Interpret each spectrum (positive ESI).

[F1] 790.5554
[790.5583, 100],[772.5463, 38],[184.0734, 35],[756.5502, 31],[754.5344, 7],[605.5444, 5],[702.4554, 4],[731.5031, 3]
Best ion formula, uncertain: C42H81NO10P+. Confidence 0.69. Retention 544 s.
Assigned peaks: 184.0734 C5H15NO4P+; 754.5344 C42H77NO8P+ (loss of 2 H2O); 772.5463 C42H79NO9P+ (loss of H2O); 790.5583 C42H81NO10P+ precursor

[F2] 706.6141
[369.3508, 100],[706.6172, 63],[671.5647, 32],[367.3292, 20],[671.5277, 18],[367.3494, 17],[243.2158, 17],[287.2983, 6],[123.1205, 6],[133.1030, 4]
Composition C47H80NO3+; not identified further. A better scan would help confirm this. Retention 555 s.

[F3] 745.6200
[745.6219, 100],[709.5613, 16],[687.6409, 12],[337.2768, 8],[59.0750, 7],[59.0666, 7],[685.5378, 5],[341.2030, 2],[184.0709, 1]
Best ion formula, uncertain: C42H86N2O6P+. Retention 539 s.

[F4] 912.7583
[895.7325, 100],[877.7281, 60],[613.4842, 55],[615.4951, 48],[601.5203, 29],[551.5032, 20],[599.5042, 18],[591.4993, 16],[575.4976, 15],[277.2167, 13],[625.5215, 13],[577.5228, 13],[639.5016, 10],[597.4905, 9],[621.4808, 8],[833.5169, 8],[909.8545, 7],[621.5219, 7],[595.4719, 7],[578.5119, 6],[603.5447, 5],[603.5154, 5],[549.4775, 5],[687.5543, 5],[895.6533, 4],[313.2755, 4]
Composition C57H102NO7+; not identified further. Class: Glycerolipids. Confidence 0.98. Retention 555 s.
Assigned peaks: 277.2167 C18H29O2+; 551.5032 C35H67O4+; 577.5228 C40H67NO+•; 578.5119 C36H68NO4+; 591.4993 C37H67O5+; 595.4719 C39H63O4+; 597.4905 C39H65O4+; 599.5042 C39H67O4+; 601.5203 C39H69O4+; 613.4842 C39H65O5+; 615.4951 C39H67O5+; 621.5219 C42H69O3+; 625.5215 C41H69O4+; 639.5016 C41H67O5+; 687.5543 C43H75O6+; 877.7281 C57H97O6+ (loss of H2O + NH3)

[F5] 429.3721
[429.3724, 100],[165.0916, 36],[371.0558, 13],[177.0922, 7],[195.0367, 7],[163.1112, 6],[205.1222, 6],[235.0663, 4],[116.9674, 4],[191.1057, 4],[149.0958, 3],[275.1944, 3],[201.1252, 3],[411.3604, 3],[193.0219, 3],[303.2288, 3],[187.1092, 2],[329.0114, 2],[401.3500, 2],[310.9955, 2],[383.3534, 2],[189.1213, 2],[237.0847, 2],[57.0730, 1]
Ion C29H49O2+, likely [M+H]+ of C29H48O2; structure open. Class: Prenol lipids. Confidence 0.80. Retention 527 s.
Possible structures for C29H48O2 [M+H]+ (probability): Cc1c(C)c2c(c(C)c1O)CCC(C)(C=CCC(C)CCCC(C)CCCC(C)C)O2 (0.25); C=C(C)C(CCC(C)CCCC(C)C)CCC1(C)CCc2c(C)c(O)c(C)c(C)c2O1 (0.03); none of these (0.72)
Assigned peaks: 149.0958 C10H13O+; 163.1112 C11H15O+; 165.0916 C10H13O2+; 191.1057 C12H15O2+; 205.1222 C13H17O2+; 411.3604 C29H47O+ (loss of H2O); 429.3724 C29H49O2+ precursor

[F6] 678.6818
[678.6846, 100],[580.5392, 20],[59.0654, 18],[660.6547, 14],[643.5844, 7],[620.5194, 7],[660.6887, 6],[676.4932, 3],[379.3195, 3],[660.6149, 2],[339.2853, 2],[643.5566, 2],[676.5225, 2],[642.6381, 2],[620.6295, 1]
Likely inorganic or metal-containing ion. Confidence 0.80. Retention 529 s.

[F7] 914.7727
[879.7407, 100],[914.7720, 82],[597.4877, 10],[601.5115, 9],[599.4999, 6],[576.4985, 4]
Losses from the precursor: H2O + NH3 to 879.7407. Retention 548 s.

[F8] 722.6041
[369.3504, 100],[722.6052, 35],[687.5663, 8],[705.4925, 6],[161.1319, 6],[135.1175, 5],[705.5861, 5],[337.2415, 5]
Probably CE 20:4;O2, C47H76O4, as [M+NH4]+. A better scan would help confirm this. Confidence 0.83. Retention 525 s.
Assigned peaks: 135.1175 C10H15+; 161.1319 C12H17+; 369.3504 C27H45+; 722.6052 C47H80NO4+ precursor

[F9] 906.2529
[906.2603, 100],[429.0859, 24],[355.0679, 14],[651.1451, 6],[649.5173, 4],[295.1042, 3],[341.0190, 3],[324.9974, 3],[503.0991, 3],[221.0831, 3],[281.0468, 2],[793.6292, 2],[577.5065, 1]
Likely siloxane background ion. Confidence 0.95. Retention 562 s.

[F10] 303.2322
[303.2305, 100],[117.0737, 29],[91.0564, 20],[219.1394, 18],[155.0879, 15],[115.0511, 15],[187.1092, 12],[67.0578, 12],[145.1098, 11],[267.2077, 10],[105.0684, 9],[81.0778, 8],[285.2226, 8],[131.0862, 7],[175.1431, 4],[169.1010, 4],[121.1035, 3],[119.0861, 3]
Best ion formula, uncertain: C20H31O2+. Retention 554 s.

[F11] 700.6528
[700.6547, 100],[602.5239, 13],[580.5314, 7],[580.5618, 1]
Composition C44H87NNaO3+; not identified further. This ion alone may not settle the call. Retention 559 s.

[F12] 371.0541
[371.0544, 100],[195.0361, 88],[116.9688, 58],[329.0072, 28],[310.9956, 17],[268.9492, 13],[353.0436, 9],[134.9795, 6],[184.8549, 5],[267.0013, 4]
Likely metal adduct ion. Confidence 0.78. Retention 534 s.

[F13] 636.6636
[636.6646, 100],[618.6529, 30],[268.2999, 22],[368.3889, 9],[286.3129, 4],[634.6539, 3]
[M+H]+ of C42H85NO2; a weak lead is N-[(2S,3R)-3-hydroxyoctadecan-2-yl]tetracosanamide, CCCCCCCCCCCCCCCCCCCCCCCC(=O)NC(C)C(O)CCCCCCCCCCCCCCC or something close to it. Confidence 0.53. Retention 556 s.
Possible structures for C42H85NO2 [M+H]+ (probability): N-[(2S,3R)-3-hydroxyoctadecan-2-yl]tetracosanamide, CCCCCCCCCCCCCCCCCCCCCCCC(=O)NC(C)C(O)CCCCCCCCCCCCCCC (0.53); N-(1-hydroxyoctadecan-2-yl)tetracosanamide, CCCCCCCCCCCCCCCCCCCCCCCC(=O)NC(CO)CCCCCCCCCCCCCCCC (0.05); none of these (0.42)
Assigned peaks: 268.2999 C18H38N+; 368.3889 C24H50NO+; 618.6529 C42H84NO+ (loss of H2O); 636.6646 C42H86NO2+ precursor

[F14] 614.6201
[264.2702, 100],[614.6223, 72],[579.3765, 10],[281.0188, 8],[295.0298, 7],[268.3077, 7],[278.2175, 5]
Best ion formula, uncertain: C42H80NO+. A better scan would help confirm this. Retention 537 s.

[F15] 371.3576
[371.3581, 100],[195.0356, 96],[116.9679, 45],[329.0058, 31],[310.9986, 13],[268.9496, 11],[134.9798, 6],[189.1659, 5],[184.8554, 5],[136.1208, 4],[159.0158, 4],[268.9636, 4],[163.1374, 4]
Best ion formula, uncertain: C27H45+. What was isolated is the M+2 isotope of that ion. Retention 554 s.

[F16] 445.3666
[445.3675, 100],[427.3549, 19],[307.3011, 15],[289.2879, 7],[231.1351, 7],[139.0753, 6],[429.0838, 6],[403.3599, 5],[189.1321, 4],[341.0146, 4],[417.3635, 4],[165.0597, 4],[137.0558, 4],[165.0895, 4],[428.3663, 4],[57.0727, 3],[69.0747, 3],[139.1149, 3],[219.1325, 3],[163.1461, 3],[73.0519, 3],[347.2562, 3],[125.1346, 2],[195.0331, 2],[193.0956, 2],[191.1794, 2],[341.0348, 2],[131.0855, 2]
Best ion formula, uncertain: C29H49O3+. Retention 536 s.

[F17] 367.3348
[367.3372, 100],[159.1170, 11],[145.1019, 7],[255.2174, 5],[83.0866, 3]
Best ion formula, uncertain: C27H43+. Confidence 0.84. Retention 524 s.
Possible structures (probability): Cc1c2c(cc3c1CCC1(C)C3CCC1C(C)CCCC(C)C)CCCC2 as [M+H]+ (0.20); 7alpha-Hydroxycholesterol, CC(C)CCCC(C)C1CCC2C3C(O)C=C4CC(O)CCC4(C)C3CCC12C as [M+H-2H2O]+ (0.06); none of these (0.74)
Assigned peaks: 145.1019 C11H13+; 159.1170 C12H15+; 367.3372 C27H43+ precursor

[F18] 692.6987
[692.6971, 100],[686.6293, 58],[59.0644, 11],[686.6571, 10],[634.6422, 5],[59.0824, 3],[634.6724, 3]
Likely inorganic or metal-containing ion. Confidence 0.80. Retention 542 s.

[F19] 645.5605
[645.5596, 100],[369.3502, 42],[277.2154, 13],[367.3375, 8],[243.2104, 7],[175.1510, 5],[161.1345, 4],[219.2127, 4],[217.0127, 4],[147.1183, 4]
A weak lead: CE 18:4, C45H72O2, [M+H]+. Confidence 0.59. Retention 544 s.
Assigned peaks: 243.2104 C18H27+; 277.2154 C18H29O2+; 367.3375 C27H43+; 369.3502 C27H45+; 645.5596 C45H73O2+ precursor

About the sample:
Species: Homo sapiens
Method: QTOF positive mode
Material: plasma
Dataset: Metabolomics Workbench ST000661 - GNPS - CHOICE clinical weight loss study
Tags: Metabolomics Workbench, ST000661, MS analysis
